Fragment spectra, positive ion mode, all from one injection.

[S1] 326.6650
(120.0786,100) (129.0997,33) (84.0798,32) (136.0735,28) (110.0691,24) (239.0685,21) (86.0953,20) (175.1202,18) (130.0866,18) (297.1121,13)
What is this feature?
Small ions: 86.0953 C5H12N+, 84.0798 C5H10N+. Often a marker: 86.0953 (leucine or isoleucine immonium), 84.0798 (lysine or pipecolate immonium); isomers are possible. Observed at 2.2 min.

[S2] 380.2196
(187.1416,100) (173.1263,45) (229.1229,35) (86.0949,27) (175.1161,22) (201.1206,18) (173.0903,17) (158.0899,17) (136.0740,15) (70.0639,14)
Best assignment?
Candidate ion formulas, none certain: C16H34N3O5S+ (87% of fragment height). Small ions: 86.0949 C5H12N+, 70.0639 C4H8N+. Often a marker: 86.0949 (leucine or isoleucine immonium); isomers are possible. Observed at 2.2 min.

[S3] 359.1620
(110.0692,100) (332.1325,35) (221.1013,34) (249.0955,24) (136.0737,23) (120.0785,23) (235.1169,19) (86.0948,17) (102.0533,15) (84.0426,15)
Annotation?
Small ions: 102.0533 C4H8NO2+, 86.0948 C5H12N+. Often a marker: 86.0948 (leucine or isoleucine immonium); isomers are possible. Observed at 2.4 min.

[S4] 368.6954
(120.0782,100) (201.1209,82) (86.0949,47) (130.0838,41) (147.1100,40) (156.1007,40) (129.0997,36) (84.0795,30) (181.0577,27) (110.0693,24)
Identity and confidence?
Small ions: 147.1100 C6H15N2O2+, 86.0949 C5H12N+, 84.0795 C5H10N+. Often a marker: 86.0949 (leucine or isoleucine immonium), 84.0795 (lysine or pipecolate immonium); isomers are possible. Observed at 2.5 min.

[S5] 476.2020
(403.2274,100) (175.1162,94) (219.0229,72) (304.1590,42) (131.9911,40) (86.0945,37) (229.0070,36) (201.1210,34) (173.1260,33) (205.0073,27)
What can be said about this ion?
Small ions: 86.0945 C5H12N+. Often a marker: 86.0945 (leucine or isoleucine immonium); isomers are possible. Observed at 2.7 min.

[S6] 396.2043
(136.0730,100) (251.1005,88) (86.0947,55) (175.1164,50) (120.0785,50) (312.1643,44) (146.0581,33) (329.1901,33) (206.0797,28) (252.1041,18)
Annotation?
Small ions: 86.0947 C5H12N+. Often a marker: 86.0947 (leucine or isoleucine immonium); isomers are possible. Observed at 2.4 min.

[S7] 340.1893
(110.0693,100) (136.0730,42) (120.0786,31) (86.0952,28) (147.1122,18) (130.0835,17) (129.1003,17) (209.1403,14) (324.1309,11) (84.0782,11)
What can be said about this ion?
Small ions: 86.0952 C5H12N+. Often a marker: 86.0952 (leucine or isoleucine immonium); isomers are possible. Observed at 2.3 min.

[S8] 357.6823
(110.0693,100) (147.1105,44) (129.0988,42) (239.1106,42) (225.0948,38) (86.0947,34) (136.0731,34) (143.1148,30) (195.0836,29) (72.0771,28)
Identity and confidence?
Small ions: 86.0947 C5H12N+. Often a marker: 86.0947 (leucine or isoleucine immonium); isomers are possible. Observed at 2.5 min.

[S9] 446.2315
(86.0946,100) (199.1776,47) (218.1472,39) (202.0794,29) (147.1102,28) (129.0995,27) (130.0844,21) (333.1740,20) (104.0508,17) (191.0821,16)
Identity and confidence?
Small ions: 147.1102 C6H15N2O2+, 86.0946 C5H12N+. Often a marker: 86.0946 (leucine or isoleucine immonium); isomers are possible. Observed at 2.5 min.

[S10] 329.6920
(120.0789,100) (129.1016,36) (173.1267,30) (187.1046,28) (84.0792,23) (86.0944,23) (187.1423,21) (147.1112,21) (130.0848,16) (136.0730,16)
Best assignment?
Small ions: 86.0944 C5H12N+, 84.0792 C5H10N+. Often a marker: 86.0944 (leucine or isoleucine immonium), 84.0792 (lysine or pipecolate immonium); isomers are possible. Observed at 2.2 min.

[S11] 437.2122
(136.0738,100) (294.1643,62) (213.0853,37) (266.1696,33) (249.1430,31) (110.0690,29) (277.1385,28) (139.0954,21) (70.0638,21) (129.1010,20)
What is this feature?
Small ions: 70.0638 C4H8N+. Often a marker: 70.0638 (proline immonium); isomers are possible. Observed at 2.4 min.

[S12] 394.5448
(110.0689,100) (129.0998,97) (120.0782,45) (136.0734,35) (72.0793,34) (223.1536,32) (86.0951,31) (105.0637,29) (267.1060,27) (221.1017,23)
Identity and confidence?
Small ions: 105.0637 C3H9N2O2+, 86.0951 C5H12N+, 72.0793 C4H10N+. Often a marker: 86.0951 (leucine or isoleucine immonium); isomers are possible. Observed at 2.6 min.

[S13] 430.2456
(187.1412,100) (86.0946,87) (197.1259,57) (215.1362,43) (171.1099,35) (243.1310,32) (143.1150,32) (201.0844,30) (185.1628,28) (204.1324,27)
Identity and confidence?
Small ions: 86.0946 C5H12N+. Often a marker: 86.0946 (leucine or isoleucine immonium); isomers are possible. Observed at 2.5 min.

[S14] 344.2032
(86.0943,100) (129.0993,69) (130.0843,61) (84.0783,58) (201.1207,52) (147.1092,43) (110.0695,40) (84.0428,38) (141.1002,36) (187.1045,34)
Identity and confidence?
Small ions: 86.0943 C5H12N+, 84.0783 C5H10N+. Often a marker: 86.0943 (leucine or isoleucine immonium), 84.0783 (lysine or pipecolate immonium); isomers are possible. Observed at 2.5 min.

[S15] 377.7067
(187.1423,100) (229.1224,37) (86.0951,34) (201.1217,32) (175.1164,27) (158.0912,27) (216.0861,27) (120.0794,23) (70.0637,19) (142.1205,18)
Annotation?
Small ions: 86.0951 C5H12N+, 70.0637 C4H8N+. Often a marker: 86.0951 (leucine or isoleucine immonium), 70.0637 (proline immonium); isomers are possible. Observed at 2.3 min.

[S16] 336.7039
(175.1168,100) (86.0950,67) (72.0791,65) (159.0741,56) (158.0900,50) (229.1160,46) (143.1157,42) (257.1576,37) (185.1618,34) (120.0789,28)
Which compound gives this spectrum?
Small ions: 86.0950 C5H12N+, 72.0791 C4H10N+. Often a marker: 86.0950 (leucine or isoleucine immonium); isomers are possible. Observed at 2.4 min.

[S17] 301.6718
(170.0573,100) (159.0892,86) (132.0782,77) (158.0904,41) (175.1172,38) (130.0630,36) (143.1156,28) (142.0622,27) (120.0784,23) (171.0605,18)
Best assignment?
Unassigned. Observed at 2.6 min.

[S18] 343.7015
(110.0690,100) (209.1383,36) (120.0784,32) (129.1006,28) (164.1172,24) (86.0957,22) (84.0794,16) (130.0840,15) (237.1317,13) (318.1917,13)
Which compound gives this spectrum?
Small ions: 86.0957 C5H12N+, 84.0794 C5H10N+. Often a marker: 86.0957 (leucine or isoleucine immonium), 84.0794 (lysine or pipecolate immonium); isomers are possible. Observed at 2.3 min.

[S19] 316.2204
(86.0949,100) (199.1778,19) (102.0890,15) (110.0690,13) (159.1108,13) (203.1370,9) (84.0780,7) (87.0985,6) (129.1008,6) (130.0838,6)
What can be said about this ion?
Likely formula C15H29N3O4 ([M+H]+, ion C15H30N3O4+). A better scan would help confirm this. Confidence 0.93. Observed at 2.2 min.
Chance of each structure for C15H29N3O4 [M+H]+: Leu-Leu-Ala, CC(C)CC(N)C(=O)NC(CC(C)C)C(=O)NC(C)C(=O)O 5%; Leu-Ala-Leu, CC(C)CC(N)C(=O)NC(C)C(=O)NC(CC(C)C)C(=O)O 5%; Leu-Ile-Ala, CCC(C)C(NC(=O)C(N)CC(C)C)C(=O)NC(C)C(=O)O 3%; not listed 87%
Peak formulas, by exact mass: m/z 86.0949 C5H12N+; m/z 102.0890 C5H12NO+; m/z 110.0690 C5H8N3+; m/z 130.0838 C6H12NO2+ (C9H18N2O2 lost); m/z 159.1108 C7H15N2O2+ (C8H15NO2 lost); m/z 199.1778 C11H23N2O+ (C4H7NO3 lost); m/z 203.1370 C9H19N2O3+ (C6H11NO lost)

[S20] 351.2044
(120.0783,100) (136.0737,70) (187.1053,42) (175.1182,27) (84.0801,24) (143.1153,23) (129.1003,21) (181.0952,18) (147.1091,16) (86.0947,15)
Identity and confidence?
Small ions: 86.0947 C5H12N+, 84.0801 C5H10N+. Often a marker: 86.0947 (leucine or isoleucine immonium), 84.0801 (lysine or pipecolate immonium); isomers are possible. Observed at 2.4 min.

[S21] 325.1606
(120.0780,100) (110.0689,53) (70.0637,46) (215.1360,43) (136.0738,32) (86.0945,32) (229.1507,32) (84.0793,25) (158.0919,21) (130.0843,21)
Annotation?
Small ions: 86.0945 C5H12N+, 84.0793 C5H10N+, 70.0637 C4H8N+. Often a marker: 86.0945 (leucine or isoleucine immonium), 84.0793 (lysine or pipecolate immonium), 70.0637 (proline immonium); isomers are possible. Observed at 2.5 min.

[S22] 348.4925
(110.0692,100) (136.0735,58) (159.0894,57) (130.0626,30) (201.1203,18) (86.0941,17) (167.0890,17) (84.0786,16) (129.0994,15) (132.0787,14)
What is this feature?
Small ions: 86.0941 C5H12N+, 84.0786 C5H10N+. Often a marker: 86.0941 (leucine or isoleucine immonium), 84.0786 (lysine or pipecolate immonium); isomers are possible. Observed at 2.5 min.

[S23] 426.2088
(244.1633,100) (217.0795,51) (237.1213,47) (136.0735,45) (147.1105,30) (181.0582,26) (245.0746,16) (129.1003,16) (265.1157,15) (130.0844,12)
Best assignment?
No annotation. Observed at 2.4 min.

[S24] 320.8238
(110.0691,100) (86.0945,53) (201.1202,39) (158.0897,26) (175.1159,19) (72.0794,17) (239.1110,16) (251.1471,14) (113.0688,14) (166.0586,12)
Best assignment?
Small ions: 86.0945 C5H12N+, 72.0794 C4H10N+. Often a marker: 86.0945 (leucine or isoleucine immonium); isomers are possible. Observed at 2.6 min.

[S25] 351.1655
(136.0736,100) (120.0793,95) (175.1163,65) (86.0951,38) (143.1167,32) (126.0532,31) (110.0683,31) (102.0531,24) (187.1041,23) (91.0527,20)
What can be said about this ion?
Likely formula C16H22N4O5 ([M+H]+, ion C16H23N4O5+). A better scan would help confirm this. Confidence 0.85. Observed at 2.3 min.
Chance of each structure for C16H22N4O5 [M+H]+: COc1cc(C=CC(=O)NC(CCCNC(=N)N)C(=O)O)ccc1O (in silico) 16%; COc1ccc(C=CC(=O)NC(CCCN=C(N)N)C(=O)O)cc1O 4%; not listed 80%
Peak formulas, by exact mass: m/z 86.0951 C5H12N+; m/z 91.0527 C7H7+; m/z 102.0531 C4H8NO2+; m/z 126.0532 C6H8NO2+; m/z 143.1167 C7H15N2O+; m/z 175.1163 C6H15N4O2+ (C10H8O3 lost); m/z 187.1041 C8H15N2O3+ (C8H8N2O2 lost)

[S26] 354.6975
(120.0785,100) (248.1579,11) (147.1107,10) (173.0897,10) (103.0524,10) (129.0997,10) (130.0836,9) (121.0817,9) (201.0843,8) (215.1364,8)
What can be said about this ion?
No confident match or formula. Observed at 2.5 min.

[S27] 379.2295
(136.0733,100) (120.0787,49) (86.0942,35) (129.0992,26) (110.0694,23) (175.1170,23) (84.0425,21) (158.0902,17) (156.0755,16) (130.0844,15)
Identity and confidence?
Small ions: 86.0942 C5H12N+. Often a marker: 86.0942 (leucine or isoleucine immonium); isomers are possible. Observed at 2.6 min.

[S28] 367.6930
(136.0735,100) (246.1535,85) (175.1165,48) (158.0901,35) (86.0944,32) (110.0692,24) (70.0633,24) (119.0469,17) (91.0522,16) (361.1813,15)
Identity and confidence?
Small ions: 86.0944 C5H12N+, 70.0633 C4H8N+. Often a marker: 86.0944 (leucine or isoleucine immonium), 70.0633 (proline immonium); isomers are possible. Observed at 2.6 min.

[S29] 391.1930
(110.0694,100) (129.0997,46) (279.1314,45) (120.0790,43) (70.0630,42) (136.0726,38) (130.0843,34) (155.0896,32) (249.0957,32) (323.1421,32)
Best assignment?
Small ions: 70.0630 C4H8N+. Often a marker: 70.0630 (proline immonium); isomers are possible. Observed at 2.7 min.

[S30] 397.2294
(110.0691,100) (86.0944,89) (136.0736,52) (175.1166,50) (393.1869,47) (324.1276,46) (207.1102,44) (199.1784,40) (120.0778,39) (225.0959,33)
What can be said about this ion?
Small ions: 86.0944 C5H12N+. Often a marker: 86.0944 (leucine or isoleucine immonium); isomers are possible. Observed at 2.6 min.

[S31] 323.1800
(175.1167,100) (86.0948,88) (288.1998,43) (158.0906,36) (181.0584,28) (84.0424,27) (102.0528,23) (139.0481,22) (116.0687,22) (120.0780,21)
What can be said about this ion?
Small ions: 116.0687 C5H10NO2+, 102.0528 C4H8NO2+, 86.0948 C5H12N+. Often a marker: 86.0948 (leucine or isoleucine immonium); isomers are possible. Observed at 2.3 min.

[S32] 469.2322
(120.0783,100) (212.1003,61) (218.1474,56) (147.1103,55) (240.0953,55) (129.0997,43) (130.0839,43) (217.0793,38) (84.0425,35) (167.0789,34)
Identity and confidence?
Small ions: 147.1103 C6H15N2O2+. Observed at 2.7 min.

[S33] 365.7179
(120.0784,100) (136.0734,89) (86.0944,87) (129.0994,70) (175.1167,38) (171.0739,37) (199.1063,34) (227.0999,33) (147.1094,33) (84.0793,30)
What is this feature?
Small ions: 86.0944 C5H12N+, 84.0793 C5H10N+. Often a marker: 86.0944 (leucine or isoleucine immonium), 84.0793 (lysine or pipecolate immonium); isomers are possible. Observed at 2.6 min.

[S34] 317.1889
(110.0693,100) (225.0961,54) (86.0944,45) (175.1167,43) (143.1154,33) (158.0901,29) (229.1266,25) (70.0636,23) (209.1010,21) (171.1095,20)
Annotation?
Small ions: 86.0944 C5H12N+, 70.0636 C4H8N+. Often a marker: 86.0944 (leucine or isoleucine immonium), 70.0636 (proline immonium); isomers are possible. Observed at 2.4 min.

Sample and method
Sample origin: Mus musculus
Instrument: maXis
Treatment: Salmonella infection
Sex: female
Health: unhealthy (Salmonella infected)
Method: C18 reverse phase, positive ESI, Bruker maXis Impact
Material: feces
Extract: 50% methanol
Time: day 15
Project: SEED - Mouse Fecal Samples
Repository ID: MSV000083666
